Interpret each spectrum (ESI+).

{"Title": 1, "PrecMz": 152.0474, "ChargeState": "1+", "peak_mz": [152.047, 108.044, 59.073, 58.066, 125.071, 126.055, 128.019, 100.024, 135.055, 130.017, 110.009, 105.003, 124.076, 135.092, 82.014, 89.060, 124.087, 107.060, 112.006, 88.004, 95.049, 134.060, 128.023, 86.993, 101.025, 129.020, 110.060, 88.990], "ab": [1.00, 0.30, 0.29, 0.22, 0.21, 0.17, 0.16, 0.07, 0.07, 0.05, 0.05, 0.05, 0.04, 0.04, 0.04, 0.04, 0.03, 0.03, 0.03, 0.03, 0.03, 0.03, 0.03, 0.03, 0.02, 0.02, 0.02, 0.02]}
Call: Ion formula probably C6H11KNO+. This ion alone may not settle the call. RT 6.0 min.

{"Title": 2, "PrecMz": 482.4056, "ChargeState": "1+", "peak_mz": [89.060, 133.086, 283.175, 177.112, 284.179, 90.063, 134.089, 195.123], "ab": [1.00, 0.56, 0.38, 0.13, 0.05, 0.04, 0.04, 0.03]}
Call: Ion C25H56NO7+, likely [M+NH4]+ of C25H52O7; structure open. (p = 0.88). RT 6.0 min.
Candidates for C25H52O7 [M+NH4]+, with the chance of each: CCCCCCCCCCCCCOCCOCCOCCOCCOCCOCCO 0.27 | CCCCCCCCCCCC(C)OCCOCCOCCOCCOCCOCCO (in silico) 0.08 | other 0.65

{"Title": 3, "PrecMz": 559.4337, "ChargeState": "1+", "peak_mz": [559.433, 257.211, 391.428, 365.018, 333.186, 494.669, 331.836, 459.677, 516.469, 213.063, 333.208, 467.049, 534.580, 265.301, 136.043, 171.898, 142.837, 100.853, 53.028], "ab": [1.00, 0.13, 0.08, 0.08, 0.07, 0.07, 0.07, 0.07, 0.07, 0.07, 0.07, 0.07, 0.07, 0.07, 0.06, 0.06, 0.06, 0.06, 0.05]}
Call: Ion formula probably C33H60NaO5+. This scan alone may not settle the call. RT 6.1 min.

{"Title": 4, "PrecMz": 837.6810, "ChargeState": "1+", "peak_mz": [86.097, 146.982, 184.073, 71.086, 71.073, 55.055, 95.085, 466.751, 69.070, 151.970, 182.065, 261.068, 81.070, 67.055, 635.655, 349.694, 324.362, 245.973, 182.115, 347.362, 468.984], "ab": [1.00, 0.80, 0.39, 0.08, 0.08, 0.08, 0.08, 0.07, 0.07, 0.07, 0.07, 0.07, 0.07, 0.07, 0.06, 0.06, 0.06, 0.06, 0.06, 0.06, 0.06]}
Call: Fragments with one fitting formula: 95.085 C7H11+, 86.097 C5H12N+, 71.086 C5H11+. No confident formula. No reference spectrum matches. RT 6.2 min.

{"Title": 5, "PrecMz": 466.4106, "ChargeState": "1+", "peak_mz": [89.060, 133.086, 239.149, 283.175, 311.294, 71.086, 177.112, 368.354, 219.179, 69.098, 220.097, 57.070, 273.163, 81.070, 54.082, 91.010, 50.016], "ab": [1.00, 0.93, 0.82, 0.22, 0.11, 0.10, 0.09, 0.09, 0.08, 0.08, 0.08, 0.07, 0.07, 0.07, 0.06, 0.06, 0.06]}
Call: Assigned ions: 368.354 C23H46NO2+, 239.149 C10H23O6+, 71.086 C5H11+, 57.070 C4H9+. Ion C25H56NO6+, likely [M+NH4]+ of C25H52O6; structure open. (p = 0.85). RT 6.1 min.
Candidates for C25H52O6 [M+NH4]+, with the chance of each: CCCCCCCCCCCCCCCOCCOCCOCCOCCOCCO 0.29 | CCCCCCCCCCCCCC(C)OCCOCCOCCOCCOCCO (in silico) 0.06 | other 0.65

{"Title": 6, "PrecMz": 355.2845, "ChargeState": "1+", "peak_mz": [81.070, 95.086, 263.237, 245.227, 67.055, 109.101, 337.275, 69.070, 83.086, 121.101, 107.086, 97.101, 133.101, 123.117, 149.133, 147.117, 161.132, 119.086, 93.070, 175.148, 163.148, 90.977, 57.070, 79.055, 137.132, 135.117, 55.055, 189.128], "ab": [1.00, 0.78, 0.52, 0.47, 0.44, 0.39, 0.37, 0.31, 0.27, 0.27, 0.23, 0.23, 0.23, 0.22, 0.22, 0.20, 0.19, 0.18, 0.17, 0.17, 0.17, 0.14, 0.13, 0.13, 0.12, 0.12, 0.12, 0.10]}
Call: Losses from the precursor: H2O to 337.275. Ion C21H39O4+, likely [M+H]+ of C21H38O4; structure open. (p = 0.97). RT 6.0 min.

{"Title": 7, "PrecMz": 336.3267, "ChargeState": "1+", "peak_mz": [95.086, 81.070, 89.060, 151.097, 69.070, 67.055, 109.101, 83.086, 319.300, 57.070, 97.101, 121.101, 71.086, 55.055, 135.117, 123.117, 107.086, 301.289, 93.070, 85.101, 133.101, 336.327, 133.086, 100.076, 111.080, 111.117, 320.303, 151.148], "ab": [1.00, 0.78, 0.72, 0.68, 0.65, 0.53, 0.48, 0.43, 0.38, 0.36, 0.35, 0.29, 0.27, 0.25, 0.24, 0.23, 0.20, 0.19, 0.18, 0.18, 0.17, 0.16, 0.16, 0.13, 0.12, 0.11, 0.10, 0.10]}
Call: Losses from the precursor: NH3 to 319.300, H2O + NH3 to 301.289. Ion formula probably C22H42NO+. This scan alone may not settle the call. (p = 0.85). RT 6.0 min.

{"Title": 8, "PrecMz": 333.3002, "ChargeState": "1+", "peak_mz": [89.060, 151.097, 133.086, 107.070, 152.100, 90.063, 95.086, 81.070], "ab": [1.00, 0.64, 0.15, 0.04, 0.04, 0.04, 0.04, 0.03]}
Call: [M+H]+ of C19H40O4; a weak lead is 2-[2-(2-tridecoxyethoxy)ethoxy]ethanol, CCCCCCCCCCCCCOCCOCCOCCO or something close to it. (p = 0.70). RT 6.1 min.
Candidates for C19H40O4 [M+H]+, with the chance of each: 2-[2-(2-tridecoxyethoxy)ethoxy]ethanol, CCCCCCCCCCCCCOCCOCCOCCO 0.70 | other 0.30

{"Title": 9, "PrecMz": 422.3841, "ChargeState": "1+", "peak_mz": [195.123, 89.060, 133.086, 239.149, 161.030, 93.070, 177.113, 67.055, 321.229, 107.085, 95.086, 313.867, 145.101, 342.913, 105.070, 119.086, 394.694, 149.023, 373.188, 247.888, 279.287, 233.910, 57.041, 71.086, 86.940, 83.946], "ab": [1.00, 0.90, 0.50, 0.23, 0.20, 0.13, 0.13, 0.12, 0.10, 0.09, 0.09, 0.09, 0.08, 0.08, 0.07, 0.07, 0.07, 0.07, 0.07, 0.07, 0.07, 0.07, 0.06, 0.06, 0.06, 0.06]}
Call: Ion C23H52NO5+, likely [M+NH4]+ of C23H48O5; structure open. This scan alone may not settle the call. (p = 0.86). RT 6.1 min.
Candidates for C23H48O5 [M+NH4]+, with the chance of each: 2-[2-[2-(2-pentadecoxyethoxy)ethoxy]ethoxy]ethanol, CCCCCCCCCCCCCCCOCCOCCOCCOCCO 0.39 | other 0.61

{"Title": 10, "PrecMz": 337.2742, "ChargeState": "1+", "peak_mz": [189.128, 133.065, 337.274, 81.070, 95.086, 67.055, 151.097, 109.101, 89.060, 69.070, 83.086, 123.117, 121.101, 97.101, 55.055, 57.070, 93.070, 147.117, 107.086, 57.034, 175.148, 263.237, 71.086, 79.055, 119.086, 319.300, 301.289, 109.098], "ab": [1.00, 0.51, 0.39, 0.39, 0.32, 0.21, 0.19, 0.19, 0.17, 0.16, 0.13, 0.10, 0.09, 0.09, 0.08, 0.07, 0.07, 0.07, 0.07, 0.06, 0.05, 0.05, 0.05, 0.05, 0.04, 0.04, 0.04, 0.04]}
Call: Peaks explained: 133.065 C9H9O+, 81.070 C6H9+. The ion is C21H37O3+. (p = 0.96). RT 6.0 min.

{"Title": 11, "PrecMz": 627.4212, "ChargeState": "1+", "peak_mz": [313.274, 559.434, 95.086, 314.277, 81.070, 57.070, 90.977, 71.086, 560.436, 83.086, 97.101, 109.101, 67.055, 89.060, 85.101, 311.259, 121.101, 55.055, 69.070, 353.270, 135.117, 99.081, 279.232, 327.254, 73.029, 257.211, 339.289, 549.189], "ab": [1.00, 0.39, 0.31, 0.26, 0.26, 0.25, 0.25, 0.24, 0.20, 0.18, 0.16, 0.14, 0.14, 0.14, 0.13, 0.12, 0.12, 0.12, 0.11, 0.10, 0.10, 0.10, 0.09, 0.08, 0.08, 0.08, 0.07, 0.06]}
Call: Fragments with one fitting formula: 95.086 C7H11+, 81.070 C6H9+, 57.070 C4H9+. No confident formula. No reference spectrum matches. RT 6.2 min.

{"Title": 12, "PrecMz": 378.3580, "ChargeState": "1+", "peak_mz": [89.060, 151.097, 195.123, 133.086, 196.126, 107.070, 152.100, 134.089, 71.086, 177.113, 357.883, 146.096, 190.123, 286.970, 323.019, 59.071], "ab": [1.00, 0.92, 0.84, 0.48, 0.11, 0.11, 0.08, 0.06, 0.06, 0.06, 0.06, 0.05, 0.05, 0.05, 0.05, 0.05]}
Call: Assigned ions: 151.097 C6H15O4+, 107.070 C4H11O3+, 71.086 C5H11+. Ion formula probably C21H48NO4+. (p = 0.62). RT 6.1 min.
Candidates for C21H44O4 [M+NH4]+, with the chance of each: 2-[2-(2-pentadecoxyethoxy)ethoxy]ethanol, CCCCCCCCCCCCCCCOCCOCCOCCO 0.47 | other 0.53

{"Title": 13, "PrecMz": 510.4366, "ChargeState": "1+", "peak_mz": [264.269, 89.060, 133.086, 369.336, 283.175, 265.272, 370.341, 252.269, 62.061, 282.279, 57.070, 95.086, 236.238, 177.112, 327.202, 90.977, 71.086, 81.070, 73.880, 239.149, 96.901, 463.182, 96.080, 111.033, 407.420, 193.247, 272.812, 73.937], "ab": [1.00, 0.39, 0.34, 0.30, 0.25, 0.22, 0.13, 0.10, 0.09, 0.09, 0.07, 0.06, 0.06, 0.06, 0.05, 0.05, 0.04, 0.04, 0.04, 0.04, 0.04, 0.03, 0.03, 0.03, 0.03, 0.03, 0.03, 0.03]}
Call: The ion is C27H60NO7+. This scan alone may not settle the call. (p = 0.96). RT 6.0 min.

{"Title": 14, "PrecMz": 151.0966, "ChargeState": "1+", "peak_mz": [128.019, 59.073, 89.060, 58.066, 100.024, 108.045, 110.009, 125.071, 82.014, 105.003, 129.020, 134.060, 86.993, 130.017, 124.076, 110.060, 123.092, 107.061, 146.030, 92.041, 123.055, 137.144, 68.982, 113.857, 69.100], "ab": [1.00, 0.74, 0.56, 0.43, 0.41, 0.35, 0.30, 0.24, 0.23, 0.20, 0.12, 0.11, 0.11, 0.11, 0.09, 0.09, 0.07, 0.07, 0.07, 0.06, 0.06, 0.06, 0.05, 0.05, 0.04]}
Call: Ion formula probably C6H15O4+. Some main peaks are unassigned, so the spectrum may be mixed. RT 6.1 min.

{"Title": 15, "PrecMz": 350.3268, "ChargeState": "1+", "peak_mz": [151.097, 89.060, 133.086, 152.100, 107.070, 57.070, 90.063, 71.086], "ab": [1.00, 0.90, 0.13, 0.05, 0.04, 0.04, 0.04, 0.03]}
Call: Main product ions: 151.097 C6H15O4+, 107.070 C4H11O3+, 57.070 C4H9+. [M+NH4]+ of C19H40O4; a weak lead is 2-[2-(2-tridecoxyethoxy)ethoxy]ethanol, CCCCCCCCCCCCCOCCOCCOCCO or something close to it. (p = 0.50). RT 6.1 min.
Candidates for C19H40O4 [M+NH4]+, with the chance of each: 2-[2-(2-tridecoxyethoxy)ethoxy]ethanol, CCCCCCCCCCCCCOCCOCCOCCO 0.50 | 2-[2-(2-tridecan-2-yloxyethoxy)ethoxy]ethanol, CCCCCCCCCCCC(C)OCCOCCOCCO 0.09 | other 0.41

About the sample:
Organism or sample type: Homo sapiens
Acquired on: Q Exactive
Study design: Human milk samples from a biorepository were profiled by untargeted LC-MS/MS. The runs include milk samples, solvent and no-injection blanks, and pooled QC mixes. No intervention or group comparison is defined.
Sample metadata: material: human milk
MassIVE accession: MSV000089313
